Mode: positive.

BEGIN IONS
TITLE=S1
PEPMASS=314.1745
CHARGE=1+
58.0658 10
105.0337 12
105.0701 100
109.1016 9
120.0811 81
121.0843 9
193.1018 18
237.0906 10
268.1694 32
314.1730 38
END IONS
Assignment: Neutral losses: CH2O2 to 268.1694. Low-mass fragments fit 120.0811 C8H10N+, 109.1016 C8H13+, 105.0701 C8H9+. Possible markers: 120.0811 (phenylalanine immonium). Eluted at 8.5 min. Collision energy 30.

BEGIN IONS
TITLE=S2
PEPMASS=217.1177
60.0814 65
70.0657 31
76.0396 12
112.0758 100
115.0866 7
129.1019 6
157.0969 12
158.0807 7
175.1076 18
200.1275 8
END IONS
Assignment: [M+H]+ of C9H16N2O4, probably 2,5-Bis(acetylamino)pentanoic acid, CC(=O)NCCCC(NC(C)=O)C(=O)O. Likely class: Carboxylic acids and derivatives. The spectrum may be mixed. Eluted at 5.1 min. Collision energy 30.
Peak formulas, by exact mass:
60.0814: C3H10N+
70.0657: C4H8N+
76.0396: C2H6NO2+
112.0758: C6H10NO+
115.0866: C5H11N2O+
129.1019: C6H13N2O+ (C3H4O3 lost)
157.0969: C7H13N2O2+ (C2H4O2 lost)
158.0807: C7H12NO3+ (C2H5NO lost)
175.1076: C7H15N2O3+ (C2H2O lost)
Structure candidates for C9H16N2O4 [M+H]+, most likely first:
85% 2,5-Bis(acetylamino)pentanoic acid, CC(=O)NCCCC(NC(C)=O)C(=O)O
15% other

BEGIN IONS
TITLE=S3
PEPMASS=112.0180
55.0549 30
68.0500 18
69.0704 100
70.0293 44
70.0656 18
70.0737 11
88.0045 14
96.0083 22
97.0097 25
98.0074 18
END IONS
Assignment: Unassigned. The spectrum may be mixed. Eluted at 5.6 min. Collision energy 30.

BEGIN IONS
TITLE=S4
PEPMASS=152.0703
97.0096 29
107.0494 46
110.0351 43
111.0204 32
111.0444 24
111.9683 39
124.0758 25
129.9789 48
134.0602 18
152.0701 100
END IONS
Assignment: The ion is C8H10NO2+. Eluted at 7.1 min. Collision energy 30.

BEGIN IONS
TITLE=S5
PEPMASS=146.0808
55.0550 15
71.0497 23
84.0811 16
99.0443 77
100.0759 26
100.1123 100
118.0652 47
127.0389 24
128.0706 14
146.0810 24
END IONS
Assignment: The ion is C6H12NO3+. A better scan would help confirm this. The spectrum may be mixed. Eluted at 6.5 min. Collision energy 30.
Peak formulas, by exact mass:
55.0550: C4H7+ (C2H5NO3 lost)
71.0497: C4H7O+ (C2H5NO2 lost)
84.0811: C5H10N+ (CH2O3 lost)
99.0443: C5H7O2+ (CH5NO lost)
100.0759: C5H10NO+ (CH2O2 lost)
128.0706: C6H10NO2+ (H2O lost)
146.0810: C6H12NO3+ precursor

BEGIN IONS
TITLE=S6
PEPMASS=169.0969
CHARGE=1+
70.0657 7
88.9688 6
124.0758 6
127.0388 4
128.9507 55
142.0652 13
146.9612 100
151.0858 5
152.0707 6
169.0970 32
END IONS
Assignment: Tentative composition C8H13N2O2+. Some main peaks are unassigned, so the spectrum may be mixed. The spectrum may be mixed. Eluted at 6.7 min. Collision energy 30.

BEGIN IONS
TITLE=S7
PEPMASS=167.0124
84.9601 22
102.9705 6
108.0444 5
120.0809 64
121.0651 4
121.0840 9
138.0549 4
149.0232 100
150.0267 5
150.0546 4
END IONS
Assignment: No confident match or formula. The spectrum may be mixed. Eluted at 4.9 min. Collision energy 30.

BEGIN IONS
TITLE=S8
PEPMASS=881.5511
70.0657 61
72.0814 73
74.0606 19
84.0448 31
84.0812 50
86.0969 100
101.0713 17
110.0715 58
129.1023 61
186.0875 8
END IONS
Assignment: Low-mass fragments fit 129.1023 C6H13N2O+, 110.0715 C5H8N3+, 101.0713 C4H9N2O+, 86.0969 C5H12N+, 84.0812 C5H10N+, 84.0448 C4H6NO+, 74.0606 C3H8NO+, 72.0814 C4H10N+, 70.0657 C4H8N+. Possible markers: 110.0715 (histidine immonium), 86.0969 (leucine or isoleucine immonium), 84.0812 (lysine or pipecolate immonium). The spectrum may be mixed. Eluted at 8.3 min. Collision energy 30.

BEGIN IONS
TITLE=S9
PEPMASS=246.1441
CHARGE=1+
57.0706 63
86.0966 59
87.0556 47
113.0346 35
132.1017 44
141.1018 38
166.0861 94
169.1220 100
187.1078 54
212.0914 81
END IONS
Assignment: Tentative composition C10H20N3O4+. Likely class: Carboxylic acids and derivatives. Eluted at 6.0 min. Collision energy 30.
Peak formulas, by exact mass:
57.0706: C4H9+
86.0966: C5H12N+
87.0556: C3H7N2O+
113.0346: C4H5N2O2+
132.1017: C6H14NO2+
141.1018: C7H13N2O+
166.0861: C9H12NO2+ (CH8N2O2 lost)
187.1078: C8H15N2O3+ (C2H5NO lost)
Structure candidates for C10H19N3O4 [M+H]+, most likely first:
14% Asparaginyl-Isoleucine, CCC(C)C(NC(=O)C(N)CC(N)=O)C(=O)O
5% Asn-Leu, CC(C)CC(NC(=O)C(N)CC(N)=O)C(=O)O
81% other

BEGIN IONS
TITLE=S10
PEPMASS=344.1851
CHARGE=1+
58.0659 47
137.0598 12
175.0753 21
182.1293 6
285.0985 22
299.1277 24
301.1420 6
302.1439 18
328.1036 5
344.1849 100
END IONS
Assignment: [M]+ of C20H26NO4; probably Tembetarine, COc1ccc(CC2c3cc(O)c(OC)cc3CC[N+]2(C)C)cc1O or a near isomer. Likely class: Isoquinolines and derivatives. Eluted at 7.7 min. Collision energy 30.
Peak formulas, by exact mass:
58.0659: C3H8N+
137.0598: C8H9O2+
175.0753: C11H11O2+
299.1277: C18H19O4+ (C2H7N lost)
344.1849: C20H26NO4+ precursor
Structure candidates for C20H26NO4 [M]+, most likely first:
8% Tembetarine, COc1ccc(CC2c3cc(O)c(OC)cc3CC[N+]2(C)C)cc1O
8% COc1cc(CC2c3cc(O)c(OC)cc3CC[N+]2(C)C)ccc1O
3% COc1ccc(CC2c3cc(OC)c(O)cc3CC[N+]2(C)C)cc1O
81% other

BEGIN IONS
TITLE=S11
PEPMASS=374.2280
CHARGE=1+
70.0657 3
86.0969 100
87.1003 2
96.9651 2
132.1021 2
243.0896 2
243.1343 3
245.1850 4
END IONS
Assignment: Tentatively CC(C)CC(NC(=O)C(CC(C)C)NC(=O)CCC(N)C(=O)O)C(=O)O or a related isomer (C17H31N3O6, [M+H]+). Eluted at 8.4 min. Collision energy 30.
Peak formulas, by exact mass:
86.0969: C5H12N+
Structure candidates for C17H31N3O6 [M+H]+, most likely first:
41% CC(C)CC(NC(=O)C(CC(C)C)NC(=O)CCC(N)C(=O)O)C(=O)O
4% CCCCC(NC(=O)C(CC(C)C)NC(=O)CCC(N)C(=O)O)C(=O)O
55% other

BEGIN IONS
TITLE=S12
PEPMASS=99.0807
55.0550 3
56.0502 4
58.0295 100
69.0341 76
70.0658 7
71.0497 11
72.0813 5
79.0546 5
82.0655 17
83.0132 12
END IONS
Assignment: Tentative composition C6H11O+. The spectrum may be mixed. Eluted at 7.1 min. Collision energy 30.

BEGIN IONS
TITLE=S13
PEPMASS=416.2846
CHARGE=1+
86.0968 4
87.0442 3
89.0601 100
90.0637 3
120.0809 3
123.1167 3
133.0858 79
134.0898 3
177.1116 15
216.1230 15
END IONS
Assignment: C18H42NO9+; most likely C18H38O9 as [M+NH4]+. No structure assigned. Eluted at 7.5 min. Collision energy 30.
Peak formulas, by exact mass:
89.0601: C4H9O2+
133.0858: C6H13O3+
177.1116: C8H17O4+
216.1230: C10H18NO4+
Structure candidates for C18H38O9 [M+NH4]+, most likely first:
41% 3,6,9,12,15,18,21,24-octaoxahexacosan-1-ol, CCOCCOCCOCCOCCOCCOCCOCCOCCO
59% other

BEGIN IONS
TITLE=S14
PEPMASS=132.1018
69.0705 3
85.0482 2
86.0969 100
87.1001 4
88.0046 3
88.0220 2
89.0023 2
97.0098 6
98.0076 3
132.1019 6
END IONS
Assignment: Tentatively Leucine, CC(C)CC(N)C(=O)O or a related isomer (C6H13NO2, [M+H]+). Likely class: Carboxylic acids and derivatives. Eluted at 7.7 min. Collision energy 30.
Peak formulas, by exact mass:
86.0969: C5H12N+ (CH2O2 lost)
132.1019: C6H14NO2+ precursor
Structure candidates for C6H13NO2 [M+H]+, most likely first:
62% Leucine, CC(C)CC(N)C(=O)O
6% Isoleucine, CCC(C)C(N)C(=O)O
32% other

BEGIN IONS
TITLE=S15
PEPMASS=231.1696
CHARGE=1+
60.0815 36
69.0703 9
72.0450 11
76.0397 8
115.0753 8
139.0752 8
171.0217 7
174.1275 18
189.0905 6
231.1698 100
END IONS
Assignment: The ion is C11H23N2O3+. A better scan would help confirm this. Eluted at 6.1 min. Collision energy 30.
Peak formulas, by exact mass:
60.0815: C3H10N+
69.0703: C5H9+
72.0450: C3H6NO+
76.0397: C2H6NO2+
115.0753: C6H11O2+
139.0752: C8H11O2+ (C3H12N2O lost)
231.1698: C11H23N2O3+ precursor

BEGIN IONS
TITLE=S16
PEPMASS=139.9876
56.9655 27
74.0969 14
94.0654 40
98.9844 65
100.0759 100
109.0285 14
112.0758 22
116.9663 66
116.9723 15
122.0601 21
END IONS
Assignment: No confident match or formula. The spectrum may be mixed. Eluted at 5.5 min. Collision energy 30.

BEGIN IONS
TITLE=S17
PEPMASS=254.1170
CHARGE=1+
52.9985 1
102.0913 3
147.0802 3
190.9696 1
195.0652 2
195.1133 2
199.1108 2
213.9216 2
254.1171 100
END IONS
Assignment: Tentative composition C16H16NO2+. Eluted at 6.4 min. Collision energy 30.

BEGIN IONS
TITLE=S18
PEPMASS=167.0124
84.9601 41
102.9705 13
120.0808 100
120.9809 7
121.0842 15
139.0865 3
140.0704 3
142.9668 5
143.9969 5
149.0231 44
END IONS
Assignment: Not annotated. The spectrum may be mixed. Eluted at 6.9 min. Collision energy 30.

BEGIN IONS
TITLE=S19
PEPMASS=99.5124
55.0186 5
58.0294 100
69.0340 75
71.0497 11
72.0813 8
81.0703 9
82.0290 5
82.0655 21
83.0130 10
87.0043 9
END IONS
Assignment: No confident match or formula. The spectrum may be mixed. Eluted at 4.8 min. Collision energy 30.

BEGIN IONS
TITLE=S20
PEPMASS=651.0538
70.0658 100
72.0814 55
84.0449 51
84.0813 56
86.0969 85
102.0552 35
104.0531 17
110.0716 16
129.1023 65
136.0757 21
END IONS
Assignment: Low-mass fragments fit 136.0757 C8H10NO+, 129.1023 C6H13N2O+, 110.0716 C5H8N3+, 102.0552 C4H8NO2+, 86.0969 C5H12N+, 84.0813 C5H10N+, 84.0449 C4H6NO+. Possible markers: 136.0757 (tyrosine immonium), 110.0716 (histidine immonium), 86.0969 (leucine or isoleucine immonium). The spectrum may be mixed. Eluted at 8.8 min. Collision energy 30.

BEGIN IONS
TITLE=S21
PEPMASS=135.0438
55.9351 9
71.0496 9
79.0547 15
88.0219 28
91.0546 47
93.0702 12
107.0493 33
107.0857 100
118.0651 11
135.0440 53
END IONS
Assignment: Tentative composition C8H7O2+. The spectrum may be mixed. Eluted at 4.6 min. Collision energy 30.

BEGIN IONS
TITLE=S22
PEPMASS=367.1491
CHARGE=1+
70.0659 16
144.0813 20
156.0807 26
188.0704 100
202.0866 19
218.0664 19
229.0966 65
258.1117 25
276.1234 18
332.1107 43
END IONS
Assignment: [M+H]+ of C17H22N2O7; probably 1-beta-D-Glucopyranosyl-L-tryptophan, NC(Cc1cn(C2OC(CO)C(O)C(O)C2O)c2ccccc12)C(=O)O or a near isomer. Eluted at 6.5 min. Collision energy 30.
Peak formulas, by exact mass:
70.0659: C4H8N+
144.0813: C10H10N+
156.0807: C11H10N+
188.0704: C11H10NO2+
202.0866: C12H12NO2+
218.0664: C8H12NO6+
229.0966: C13H13N2O2+
276.1234: C15H18NO4+ (C2H5NO3 lost)
Structure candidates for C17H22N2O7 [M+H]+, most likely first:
30% Tryptophan 2-C-mannoside, NC(Cc1c(C2OC(CO)C(O)C(O)C2O)[nH]c2ccccc12)C(=O)O
22% 1-beta-D-Glucopyranosyl-L-tryptophan, NC(Cc1cn(C2OC(CO)C(O)C(O)C2O)c2ccccc12)C(=O)O
3% O=C(O)C1Cc2c([nH]c3ccccc23)C(C(O)C(O)C(O)C(O)CO)N1
45% other

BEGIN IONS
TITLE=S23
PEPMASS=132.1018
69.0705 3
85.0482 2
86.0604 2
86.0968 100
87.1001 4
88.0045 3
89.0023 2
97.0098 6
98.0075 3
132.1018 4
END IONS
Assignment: Tentatively Leucine, CC(C)CC(N)C(=O)O or a related isomer (C6H13NO2, [M+H]+). Likely class: Carboxylic acids and derivatives. Eluted at 7.3 min. Collision energy 30.
Peak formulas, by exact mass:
86.0968: C5H12N+ (CH2O2 lost)
132.1018: C6H14NO2+ precursor
Structure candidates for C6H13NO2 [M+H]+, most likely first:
62% Leucine, CC(C)CC(N)C(=O)O
6% Isoleucine, CCC(C)C(N)C(=O)O
32% other

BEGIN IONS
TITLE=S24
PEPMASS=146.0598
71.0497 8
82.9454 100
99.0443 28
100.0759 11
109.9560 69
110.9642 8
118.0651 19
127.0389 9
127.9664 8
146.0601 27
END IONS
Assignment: Tentative composition C9H8NO+. The call may need more than this one scan. Some main peaks are unassigned, so the spectrum may be mixed. The spectrum may be mixed. Eluted at 7.5 min. Collision energy 30.

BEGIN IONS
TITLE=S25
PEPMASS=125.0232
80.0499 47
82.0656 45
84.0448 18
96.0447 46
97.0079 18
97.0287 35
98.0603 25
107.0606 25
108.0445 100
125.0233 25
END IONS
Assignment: Tentative composition C6H5O3+. The call may need more than this one scan. The spectrum may be mixed. Eluted at 4.5 min. Collision energy 30.

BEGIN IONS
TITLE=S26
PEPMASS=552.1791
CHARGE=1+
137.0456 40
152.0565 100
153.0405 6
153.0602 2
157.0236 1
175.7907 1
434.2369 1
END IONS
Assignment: Low-mass fragments fit 137.0456 C5H5N4O+. Candidate ion formulas, none certain: C26H24F2N7O5+ (91% of fragment height); C23H25F3N7O6+ (91% of fragment height). The first would be C26H23F2N7O5 as [M+H]+. Eluted at 5.1 min. Collision energy 30.

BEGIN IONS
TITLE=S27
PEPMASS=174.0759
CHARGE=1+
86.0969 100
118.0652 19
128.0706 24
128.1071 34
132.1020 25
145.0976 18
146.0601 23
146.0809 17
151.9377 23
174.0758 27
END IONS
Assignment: The ion is C7H12NO4+. The spectrum may be mixed. Eluted at 7.7 min. Collision energy 30.

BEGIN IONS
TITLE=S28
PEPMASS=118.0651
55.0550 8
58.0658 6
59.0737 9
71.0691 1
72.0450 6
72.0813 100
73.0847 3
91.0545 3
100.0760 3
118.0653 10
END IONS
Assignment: The ion is C8H8N+. The spectrum may be mixed. Eluted at 6.8 min. Collision energy 30.

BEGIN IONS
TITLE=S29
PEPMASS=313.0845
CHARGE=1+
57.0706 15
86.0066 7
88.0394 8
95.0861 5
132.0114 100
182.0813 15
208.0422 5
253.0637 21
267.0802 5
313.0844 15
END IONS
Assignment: Neutral losses: C2H4O2 to 253.0637. Candidate ion formulas, none certain: C13H17N2O5S+ (54% of fragment height). The first would be C13H16N2O5S as [M+H]+. Assuming C13H17N2O5S+: peaks explained: 267.0802 C12H15N2O3S+, 253.0637 C11H13N2O3S+, 208.0422 C10H10NO2S+, 182.0813 C9H12NO3+, 132.0114 C4H6NO2S+, 95.0861 C7H11+, 88.0394 C3H6NO2+, 86.0066 C3H4NS+, 57.0706 C4H9+. Eluted at 8.0 min. Collision energy 30.

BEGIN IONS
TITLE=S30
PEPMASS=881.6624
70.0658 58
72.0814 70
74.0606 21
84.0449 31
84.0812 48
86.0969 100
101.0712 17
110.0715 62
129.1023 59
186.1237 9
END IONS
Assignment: Low-mass fragments fit 129.1023 C6H13N2O+, 110.0715 C5H8N3+, 101.0712 C4H9N2O+, 86.0969 C5H12N+, 84.0812 C5H10N+, 84.0449 C4H6NO+, 74.0606 C3H8NO+, 72.0814 C4H10N+. Possible markers: 110.0715 (histidine immonium), 86.0969 (leucine or isoleucine immonium), 84.0812 (lysine or pipecolate immonium). The spectrum may be mixed. Eluted at 8.0 min. Collision energy 30.

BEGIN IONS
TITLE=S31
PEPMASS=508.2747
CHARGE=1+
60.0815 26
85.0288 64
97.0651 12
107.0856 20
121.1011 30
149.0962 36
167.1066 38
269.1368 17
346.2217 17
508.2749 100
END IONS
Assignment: Low-mass fragments fit 149.0962 C10H13O+, 121.1011 C9H13+, 107.0856 C8H11+, 97.0651 C6H9O+, 85.0288 C4H5O2+. Possible markers: 85.0288 (the acylcarnitine marker). Eluted at 6.7 min. Collision energy 30.

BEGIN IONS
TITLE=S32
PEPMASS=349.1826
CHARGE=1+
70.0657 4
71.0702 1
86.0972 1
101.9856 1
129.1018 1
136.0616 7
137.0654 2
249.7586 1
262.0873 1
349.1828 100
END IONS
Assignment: Low-mass fragments fit 136.0616 C5H6N5+, 70.0657 C4H8N+. Possible markers: 136.0616 (protonated adenine), 70.0657 (proline immonium). Eluted at 7.2 min. Collision energy 30.

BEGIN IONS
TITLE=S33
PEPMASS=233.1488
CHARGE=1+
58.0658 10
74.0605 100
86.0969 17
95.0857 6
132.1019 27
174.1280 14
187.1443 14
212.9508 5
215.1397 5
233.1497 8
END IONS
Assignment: C10H21N2O4+; most likely C10H20N2O4 as [M+H]+. No structure assigned. Likely class: Carboxylic acids and derivatives. Eluted at 6.2 min. Collision energy 30.
Peak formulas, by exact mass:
58.0658: C3H8N+
74.0605: C3H8NO+
86.0969: C5H12N+
95.0857: C7H11+
132.1019: C6H14NO2+
187.1443: C9H19N2O2+ (CH2O2 lost)
215.1397: C10H19N2O3+ (H2O lost)
233.1497: C10H21N2O4+ precursor
Structure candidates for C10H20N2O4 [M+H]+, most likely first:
30% Threonylleucine, CC(C)CC(NC(=O)C(N)C(C)O)C(=O)O
10% Thr-Ile, CCC(C)C(NC(=O)C(N)C(C)O)C(=O)O
60% other

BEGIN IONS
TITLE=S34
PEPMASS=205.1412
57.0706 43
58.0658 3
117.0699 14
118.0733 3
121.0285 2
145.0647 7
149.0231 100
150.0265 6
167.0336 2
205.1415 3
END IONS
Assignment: Unknown. The spectrum may be mixed. Eluted at 6.4 min. Collision energy 30.

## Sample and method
Species: Mus musculus
MS platform: Thermo Q Exactive Orbitrap
Sample metadata: treatment: sham surgery; time: day 21 after surgery; method: positive mode; material: kidney; strain: C57BL/6
Study: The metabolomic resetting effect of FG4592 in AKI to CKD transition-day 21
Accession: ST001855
